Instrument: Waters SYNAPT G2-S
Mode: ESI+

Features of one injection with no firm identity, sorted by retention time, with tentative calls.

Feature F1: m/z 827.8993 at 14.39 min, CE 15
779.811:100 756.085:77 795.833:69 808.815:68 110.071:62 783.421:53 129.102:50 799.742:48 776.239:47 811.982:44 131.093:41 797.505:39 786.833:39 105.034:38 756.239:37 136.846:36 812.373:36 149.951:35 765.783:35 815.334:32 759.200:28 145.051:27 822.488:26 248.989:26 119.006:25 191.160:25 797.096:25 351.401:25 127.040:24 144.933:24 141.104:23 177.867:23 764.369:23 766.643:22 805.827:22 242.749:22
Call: Fragments with one fitting formula: 127.040 C6H7O3+, 110.071 C5H8N3+. Often a marker: 110.071 (histidine immonium); isomers are possible. No confident formula. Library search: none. The spectrum may be mixed.

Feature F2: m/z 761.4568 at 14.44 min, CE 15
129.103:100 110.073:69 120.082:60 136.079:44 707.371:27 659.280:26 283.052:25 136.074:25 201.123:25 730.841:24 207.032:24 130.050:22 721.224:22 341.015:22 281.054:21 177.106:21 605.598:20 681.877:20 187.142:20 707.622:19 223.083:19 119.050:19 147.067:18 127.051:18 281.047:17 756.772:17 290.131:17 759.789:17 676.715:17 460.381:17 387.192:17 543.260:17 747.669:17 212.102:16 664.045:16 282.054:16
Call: Fragments with one fitting formula: 130.050 C5H8NO3+, 129.103 C6H13N2O+, 120.082 C8H10N+. Often a marker: 120.082 (phenylalanine immonium); isomers are possible. No confident formula. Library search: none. The spectrum may be mixed.

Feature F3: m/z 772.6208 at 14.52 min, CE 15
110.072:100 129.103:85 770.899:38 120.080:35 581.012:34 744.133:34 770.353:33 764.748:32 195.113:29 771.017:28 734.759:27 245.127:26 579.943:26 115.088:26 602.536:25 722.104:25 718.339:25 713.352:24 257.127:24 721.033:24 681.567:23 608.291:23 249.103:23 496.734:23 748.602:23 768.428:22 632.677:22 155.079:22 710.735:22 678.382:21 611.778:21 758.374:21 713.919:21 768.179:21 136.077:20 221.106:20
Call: Fragments with one fitting formula: 129.103 C6H13N2O+, 120.080 C8H10N+, 110.072 C5H8N3+. Often a marker: 120.080 (phenylalanine immonium), 110.072 (histidine immonium); isomers are possible. No confident formula. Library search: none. The spectrum may be mixed.

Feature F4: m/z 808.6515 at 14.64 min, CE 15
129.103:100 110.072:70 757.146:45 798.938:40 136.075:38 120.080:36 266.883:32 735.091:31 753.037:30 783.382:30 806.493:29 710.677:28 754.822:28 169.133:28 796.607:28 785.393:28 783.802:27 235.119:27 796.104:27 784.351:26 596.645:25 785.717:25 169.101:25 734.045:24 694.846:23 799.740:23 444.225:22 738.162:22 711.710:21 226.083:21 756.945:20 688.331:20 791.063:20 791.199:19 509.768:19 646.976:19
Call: Fragments with one fitting formula: 169.101 C13H13+, 129.103 C6H13N2O+, 110.072 C5H8N3+. Often a marker: 110.072 (histidine immonium); isomers are possible. No confident formula. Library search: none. The spectrum may be mixed.

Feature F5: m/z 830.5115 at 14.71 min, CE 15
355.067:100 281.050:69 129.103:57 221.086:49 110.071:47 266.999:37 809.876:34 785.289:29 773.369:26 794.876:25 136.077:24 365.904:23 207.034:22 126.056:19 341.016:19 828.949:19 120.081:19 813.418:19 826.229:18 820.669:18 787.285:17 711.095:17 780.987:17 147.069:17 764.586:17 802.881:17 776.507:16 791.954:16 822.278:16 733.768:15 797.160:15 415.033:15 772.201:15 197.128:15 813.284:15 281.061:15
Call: Fragments with one fitting formula: 136.077 C8H10NO+, 129.103 C6H13N2O+, 120.081 C8H10N+, 110.071 C5H8N3+. Often a marker: 136.077 (tyrosine immonium), 120.081 (phenylalanine immonium), 110.071 (histidine immonium); isomers are possible. No confident formula. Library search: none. The spectrum may be mixed.

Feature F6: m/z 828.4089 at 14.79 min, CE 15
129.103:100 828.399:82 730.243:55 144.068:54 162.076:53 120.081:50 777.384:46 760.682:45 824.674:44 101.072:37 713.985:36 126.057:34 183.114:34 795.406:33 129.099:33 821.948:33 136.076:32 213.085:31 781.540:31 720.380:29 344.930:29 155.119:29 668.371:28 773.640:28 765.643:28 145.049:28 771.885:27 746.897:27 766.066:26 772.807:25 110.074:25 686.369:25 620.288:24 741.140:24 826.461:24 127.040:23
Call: Fragments with one fitting formula: 155.119 C8H15N2O+, 136.076 C8H10NO+, 129.103 C6H13N2O+, 120.081 C8H10N+, 101.072 C4H9N2O+. Often a marker: 136.076 (tyrosine immonium), 120.081 (phenylalanine immonium); isomers are possible. No confident formula. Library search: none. The spectrum may be mixed.

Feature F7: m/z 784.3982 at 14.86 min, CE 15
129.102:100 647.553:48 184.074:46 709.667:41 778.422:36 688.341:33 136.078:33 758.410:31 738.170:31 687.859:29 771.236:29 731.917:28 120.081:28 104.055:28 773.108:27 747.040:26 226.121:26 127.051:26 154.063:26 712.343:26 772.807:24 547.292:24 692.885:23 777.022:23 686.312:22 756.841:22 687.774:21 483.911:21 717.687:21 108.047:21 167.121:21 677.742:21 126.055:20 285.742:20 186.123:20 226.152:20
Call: Fragments with one fitting formula: 127.051 C5H7N2O2+, 120.081 C8H10N+. Often a marker: 120.081 (phenylalanine immonium); isomers are possible. No confident formula. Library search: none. The spectrum may be mixed.

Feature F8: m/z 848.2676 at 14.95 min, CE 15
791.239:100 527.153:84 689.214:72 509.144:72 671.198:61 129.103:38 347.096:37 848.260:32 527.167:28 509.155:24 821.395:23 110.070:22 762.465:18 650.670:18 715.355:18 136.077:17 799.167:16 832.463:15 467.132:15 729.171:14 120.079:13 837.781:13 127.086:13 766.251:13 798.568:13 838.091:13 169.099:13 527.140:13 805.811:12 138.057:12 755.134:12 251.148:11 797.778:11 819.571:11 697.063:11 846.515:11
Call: Fragments with one fitting formula: 136.077 C8H10NO+, 129.103 C6H13N2O+. Often a marker: 136.077 (tyrosine immonium); isomers are possible. No confident formula. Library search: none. The spectrum may be mixed.

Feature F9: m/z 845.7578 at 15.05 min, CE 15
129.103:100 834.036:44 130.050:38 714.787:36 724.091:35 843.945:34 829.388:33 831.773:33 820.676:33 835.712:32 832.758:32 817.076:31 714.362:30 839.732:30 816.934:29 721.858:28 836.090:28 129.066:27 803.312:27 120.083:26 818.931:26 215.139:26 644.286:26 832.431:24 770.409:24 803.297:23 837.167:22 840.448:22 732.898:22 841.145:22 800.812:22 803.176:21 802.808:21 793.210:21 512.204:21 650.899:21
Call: Fragments with one fitting formula: 130.050 C5H8NO3+, 129.103 C6H13N2O+, 129.066 C5H9N2O2+. No confident formula. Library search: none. The spectrum may be mixed.

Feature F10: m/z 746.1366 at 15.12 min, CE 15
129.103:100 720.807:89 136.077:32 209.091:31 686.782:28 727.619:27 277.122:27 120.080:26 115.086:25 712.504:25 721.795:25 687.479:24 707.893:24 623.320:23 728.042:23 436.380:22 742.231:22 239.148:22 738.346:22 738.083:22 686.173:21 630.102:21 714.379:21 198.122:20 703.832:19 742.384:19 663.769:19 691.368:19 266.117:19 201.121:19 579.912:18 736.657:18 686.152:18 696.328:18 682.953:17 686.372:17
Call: Fragments with one fitting formula: 136.077 C8H10NO+, 129.103 C6H13N2O+, 120.080 C8H10N+, 115.086 C5H11N2O+. Often a marker: 136.077 (tyrosine immonium), 120.080 (phenylalanine immonium); isomers are possible. No confident formula. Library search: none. The spectrum may be mixed.
